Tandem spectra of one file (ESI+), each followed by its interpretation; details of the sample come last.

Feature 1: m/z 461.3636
{"ions": [[109.100, 7], [137.097, 6, "C9H13O+"], [149.096, 14, "C10H13O+"], [164.084, 14, "C10H12O2+•"], [165.091, 100, "C10H13O2+"], [166.094, 13], [177.086, 8], [178.097, 4], [189.092, 6, "C12H13O2+"], [203.103, 4], [205.119, 11], [229.121, 5], [444.357, 11], [445.367, 4]]}
ID: C29H49O4+; most likely C29H48O4 as [M+H]+. No structure assigned. Likely class: Prenol lipids. A better scan would help confirm this. It comes off at 640 s.
Chance of each structure for C29H48O4 [M+H]+: 0.30 13'-carboxy-alpha-tocopherol, Cc1c(C)c2c(c(C)c1O)CCC(C)(CCCC(C)CCCC(C)CCCC(C)C(=O)O)O2; 0.70 none of these

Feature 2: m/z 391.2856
{"ions": [[109.062, 4], [109.103, 4], [137.060, 100, "C8H9O2+"], [137.097, 6, "C9H13O+"], [138.065, 9], [149.096, 5, "C10H13O+"], [163.078, 14], [164.083, 8], [165.090, 58, "C10H13O2+"], [166.094, 6], [175.112, 5, "C12H15O+"], [177.091, 89, "C11H13O2+"], [178.092, 4], [189.091, 4, "C12H13O2+"], [191.107, 35, "C12H15O2+"], [192.108, 6], [373.266, 6]]}
ID: C24H39O4+; most likely C24H38O4 as [M+H]+. No structure assigned. It comes off at 534 s.
Chance of each structure for C24H38O4 [M+H]+: 0.10 Cc1cc(O)cc2c1OC(C)(CCCC(C)CCCC(C)CCC(=O)O)CC2 (in silico); 0.90 none of these

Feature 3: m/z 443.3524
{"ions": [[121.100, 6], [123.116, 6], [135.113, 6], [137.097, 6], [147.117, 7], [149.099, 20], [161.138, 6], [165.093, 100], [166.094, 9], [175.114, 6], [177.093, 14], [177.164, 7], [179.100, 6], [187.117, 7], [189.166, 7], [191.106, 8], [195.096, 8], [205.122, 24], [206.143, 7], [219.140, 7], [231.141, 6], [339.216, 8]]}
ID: Ion formula probably C29H47O3+. It comes off at 721 s.

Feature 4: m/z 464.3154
{"ions": [[98.985, 8, "H4O4P+"], [107.085, 7, "C8H11+"], [123.116, 5, "C9H15+"], [136.076, 11, "C8H10NO+"], [149.076, 5], [149.099, 14], [151.074, 13], [155.008, 5], [161.128, 6], [165.055, 9, "C9H9O3+"], [175.111, 6], [189.090, 5], [189.127, 9, "C13H17O+"], [203.138, 6], [292.300, 100, "C20H38N+"], [293.302, 26], [310.310, 22, "C20H40NO+"], [311.316, 4], [322.322, 4], [390.280, 5], [446.302, 4, "C23H45NO5P+ (loss of H2O)"], [464.310, 9, "C23H47NO6P+ precursor"]]}
ID: Tentatively the lipid LPE O-18:2 (C23H46NO6P, [M+H]+). It comes off at 462 s.

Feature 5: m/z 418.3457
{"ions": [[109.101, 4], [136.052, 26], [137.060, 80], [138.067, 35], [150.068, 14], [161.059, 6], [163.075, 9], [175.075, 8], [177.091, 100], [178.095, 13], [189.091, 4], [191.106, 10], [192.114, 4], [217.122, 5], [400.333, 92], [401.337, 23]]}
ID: Mass differences fit H2O to 400.333. Formula candidates: C25H44N3O2+ (score 0.46, explains 87%). It comes off at 695 s.

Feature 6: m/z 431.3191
{"ions": [[133.100, 19], [139.075, 61, "C8H11O2+"], [145.103, 29], [149.130, 27], [157.101, 24, "C12H13+"], [159.115, 23], [161.132, 41, "C12H17+"], [187.121, 19], [209.130, 18], [236.157, 18, "C18H20+•"], [251.179, 70], [253.196, 23, "C19H25+"], [255.210, 29, "C19H27+"], [269.190, 100, "C19H25O+"], [270.193, 27], [271.206, 50, "C19H27O+"], [272.211, 18], [273.219, 25], [287.200, 74, "C19H27O2+"], [289.217, 28, "C19H29O2+"], [411.297, 40], [412.305, 17]]}
ID: Likely Ruscogenin, CC1CCC2(OC1)OC1CC3C4CC=C5CC(O)CC(O)C5(C)C4CCC3(C)C1C2C or a close isomer (C27H42O4, [M+H]+). It comes off at 477 s.
Chance of each structure for C27H42O4 [M+H]+: 0.49 Ruscogenin, CC1CCC2(OC1)OC1CC3C4CC=C5CC(O)CC(O)C5(C)C4CCC3(C)C1C2C; 0.25 Yuccagenin, CC1CCC2(OC1)OC1CC3C4CC=C5CC(O)C(O)CC5(C)C4CCC3(C)C1C2C; 0.03 CC1CCC2(OC1)OC1CC3C4CC=C5CC(OO)CCC5(C)C4CCC3(C)C1C2C; 0.23 none of these

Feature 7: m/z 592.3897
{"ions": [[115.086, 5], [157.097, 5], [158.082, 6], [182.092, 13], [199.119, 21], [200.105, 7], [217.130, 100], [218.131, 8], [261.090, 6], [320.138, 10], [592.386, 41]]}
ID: Fragments with one fitting formula: 158.082 C7H12NO3+, 115.086 C5H11N2O+. It comes off at 435 s.

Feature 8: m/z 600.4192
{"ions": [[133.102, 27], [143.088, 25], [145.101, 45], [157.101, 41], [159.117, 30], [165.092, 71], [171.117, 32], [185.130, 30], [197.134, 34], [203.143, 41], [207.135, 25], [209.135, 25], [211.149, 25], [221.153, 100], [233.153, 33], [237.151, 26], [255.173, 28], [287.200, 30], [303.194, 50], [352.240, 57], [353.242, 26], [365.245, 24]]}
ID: Fragments with one fitting formula: 171.117 C13H15+, 159.117 C12H15+, 157.101 C12H13+, 145.101 C11H13+, 133.102 C10H13+. It comes off at 625 s.

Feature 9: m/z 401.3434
{"ions": [[137.060, 100, "C8H9O2+"], [138.063, 7], [151.077, 5], [163.074, 13], [177.092, 34, "C11H13O2+"], [178.094, 5], [191.108, 7, "C12H15O2+"]]}
ID: Ion formula probably C27H45O2+. This spectrum alone may not be enough to confirm it. It comes off at 692 s.
Chance of each structure for C27H44O2 [M+H]+: 0.16 CC(=CCCC(C)CCCC1(C)CCc2cc(O)cc(C)c2O1)CCCC(C)C; 0.84 none of these

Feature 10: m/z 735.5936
{"ions": [[135.117, 12, "C10H15+"], [149.132, 13, "C11H17+"], [163.148, 11, "C12H19+"], [177.163, 11, "C13H21+"], [181.122, 8, "C11H17O2+"], [189.165, 5], [191.178, 5], [195.138, 25, "C12H19O2+"], [203.181, 8, "C15H23+"], [209.154, 11, "C13H21O2+"], [217.196, 6, "C16H25+"], [223.167, 6], [235.168, 5], [245.227, 6, "C18H29+"], [249.183, 12], [263.199, 14], [323.273, 27, "C24H35+"], [324.278, 6], [341.282, 19], [342.288, 5], [359.294, 100, "C24H39O2+"], [360.298, 30]]}
ID: [M+H]+ of C48H78O5; a weak lead is CC(CCC(=O)OC1CCC2(C)C(CCC3C2CCC2(C)C(C(C)CCC(=O)O)CCC32)C1)C1CCC2C3CCC4CC(O)CCC4(C)C3CCC12C or something close to it. Likely class: Steroids and steroid derivatives. It comes off at 487 s.
Chance of each structure for C48H78O5 [M+H]+: 0.25 CC(CCC(=O)OC1CCC2(C)C(CCC3C2CCC2(C)C(C(C)CCC(=O)O)CCC32)C1)C1CCC2C3CCC4CC(O)CCC4(C)C3CCC12C; 0.04 CC(CCC(=O)OC(=O)CCC(C)C1CCC2C3CCC4CC(O)CCC4(C)C3CCC12C)C1CCC2C3CCC4CC(O)CCC4(C)C3CCC12C; 0.71 none of these

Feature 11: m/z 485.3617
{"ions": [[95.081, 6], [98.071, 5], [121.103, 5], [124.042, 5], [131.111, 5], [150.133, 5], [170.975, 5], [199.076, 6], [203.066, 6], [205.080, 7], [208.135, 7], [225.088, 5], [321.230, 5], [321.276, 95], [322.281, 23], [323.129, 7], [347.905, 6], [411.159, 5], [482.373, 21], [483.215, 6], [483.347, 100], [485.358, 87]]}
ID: Ion formula probably C29H50NaO4+. Another ion of the same compound would help confirm this. It comes off at 630 s.

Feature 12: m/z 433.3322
{"ions": [[147.117, 9, "C11H15+"], [159.116, 7, "C12H15+"], [161.132, 62, "C12H17+"], [162.135, 8], [173.133, 5, "C13H17+"], [255.211, 51, "C19H27+"], [256.213, 9], [273.222, 100, "C19H29O+"], [274.224, 17], [415.319, 9, "C27H43O3+ (loss of H2O)"]]}
ID: [M+H]+ of C27H44O4; a weak lead is Barbourgenin, CC1C2C(CC3C4CCC5CC(O)CCC5(C)C4CCC32C)OC12CCC(CO)CO2 or something close to it. It comes off at 482 s.

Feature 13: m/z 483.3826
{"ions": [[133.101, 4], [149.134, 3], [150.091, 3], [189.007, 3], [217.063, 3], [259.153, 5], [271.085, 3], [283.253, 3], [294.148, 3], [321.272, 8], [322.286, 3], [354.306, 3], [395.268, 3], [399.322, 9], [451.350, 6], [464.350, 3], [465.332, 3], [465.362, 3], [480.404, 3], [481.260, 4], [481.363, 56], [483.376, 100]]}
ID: Fragments with one fitting formula: 149.134 C11H17+, 133.101 C10H13+. It comes off at 652 s.

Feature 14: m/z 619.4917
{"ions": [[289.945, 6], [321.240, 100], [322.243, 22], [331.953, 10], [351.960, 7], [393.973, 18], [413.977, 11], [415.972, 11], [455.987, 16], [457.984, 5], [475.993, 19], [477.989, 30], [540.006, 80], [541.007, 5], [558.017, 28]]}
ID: The ion is C36H68NaO6+. Much of the strong signal is not assigned to this ion. It comes off at 529 s.

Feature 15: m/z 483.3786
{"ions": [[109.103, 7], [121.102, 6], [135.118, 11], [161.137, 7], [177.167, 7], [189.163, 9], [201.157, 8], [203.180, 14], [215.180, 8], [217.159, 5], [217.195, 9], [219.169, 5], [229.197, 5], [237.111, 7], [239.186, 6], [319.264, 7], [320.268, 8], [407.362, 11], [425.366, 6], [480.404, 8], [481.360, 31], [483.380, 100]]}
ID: Fragments with one fitting formula: 121.102 C9H13+. It comes off at 624 s.

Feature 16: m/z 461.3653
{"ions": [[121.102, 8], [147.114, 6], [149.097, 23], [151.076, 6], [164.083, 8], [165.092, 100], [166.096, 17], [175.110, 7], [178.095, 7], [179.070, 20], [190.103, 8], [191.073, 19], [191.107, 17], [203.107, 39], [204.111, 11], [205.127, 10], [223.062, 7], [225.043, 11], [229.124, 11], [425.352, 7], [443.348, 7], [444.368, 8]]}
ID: Fragments with one fitting formula: 165.092 C10H13O2+, 151.076 C9H11O2+, 121.102 C9H13+. It comes off at 605 s.

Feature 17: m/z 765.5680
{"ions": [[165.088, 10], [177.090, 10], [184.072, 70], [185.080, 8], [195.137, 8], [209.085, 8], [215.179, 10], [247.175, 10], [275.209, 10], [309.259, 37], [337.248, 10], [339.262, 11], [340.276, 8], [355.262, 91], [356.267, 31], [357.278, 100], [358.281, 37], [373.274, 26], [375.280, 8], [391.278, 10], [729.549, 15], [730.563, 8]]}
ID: Mass differences fit 2 H2O to 729.549. It comes off at 710 s.

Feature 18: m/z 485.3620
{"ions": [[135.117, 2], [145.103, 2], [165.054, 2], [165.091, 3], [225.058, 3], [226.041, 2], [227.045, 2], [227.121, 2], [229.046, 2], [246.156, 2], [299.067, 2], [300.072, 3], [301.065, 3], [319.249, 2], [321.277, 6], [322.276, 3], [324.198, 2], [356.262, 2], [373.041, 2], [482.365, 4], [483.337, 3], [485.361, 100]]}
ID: Fragments with one fitting formula: 135.117 C10H15+. It comes off at 600 s.

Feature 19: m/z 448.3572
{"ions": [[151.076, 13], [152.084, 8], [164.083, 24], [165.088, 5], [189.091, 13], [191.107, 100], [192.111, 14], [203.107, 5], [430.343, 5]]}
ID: Fragments with one fitting formula: 151.076 C9H11O2+. Formula candidates: C24H51NO4P+ (score 0.20, explains 80%). It comes off at 565 s.

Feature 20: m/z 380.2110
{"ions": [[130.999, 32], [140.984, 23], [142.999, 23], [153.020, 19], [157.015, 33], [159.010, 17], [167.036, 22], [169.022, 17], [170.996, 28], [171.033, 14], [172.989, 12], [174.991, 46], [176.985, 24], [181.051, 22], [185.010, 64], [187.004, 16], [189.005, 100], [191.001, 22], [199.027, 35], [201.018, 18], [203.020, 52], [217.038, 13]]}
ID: Likely metal adduct ion. It comes off at 714 s.

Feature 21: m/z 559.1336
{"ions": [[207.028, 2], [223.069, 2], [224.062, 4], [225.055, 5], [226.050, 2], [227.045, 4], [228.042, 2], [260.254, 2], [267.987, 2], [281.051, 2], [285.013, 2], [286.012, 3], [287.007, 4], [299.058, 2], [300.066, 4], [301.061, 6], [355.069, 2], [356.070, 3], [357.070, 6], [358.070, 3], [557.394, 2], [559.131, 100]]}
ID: Unassigned. It comes off at 704 s.

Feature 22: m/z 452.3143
{"ions": [[115.052, 7], [125.062, 10], [147.114, 9], [161.134, 8], [165.081, 12], [171.118, 10, "C13H15+"], [173.102, 6], [175.154, 12], [191.118, 9], [201.158, 7], [213.126, 9], [216.090, 6], [280.299, 100, "C19H38N+"], [281.299, 35], [294.289, 7], [298.309, 10], [307.247, 6], [313.283, 8], [357.278, 7], [378.275, 7, "C19H41NO4P+ (loss of C3H6O2)"], [434.299, 8], [452.312, 10, "C22H47NO6P+ precursor"]]}
ID: Ion formula probably C22H47NO6P+. A better scan would help confirm this. It comes off at 472 s.

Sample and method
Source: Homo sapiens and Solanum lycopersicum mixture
MS platform: maXis
Serum percent: 0
Material: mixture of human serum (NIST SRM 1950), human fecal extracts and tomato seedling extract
Extract: 70/30 methanol/water, SPE Oasis HLB
Dataset: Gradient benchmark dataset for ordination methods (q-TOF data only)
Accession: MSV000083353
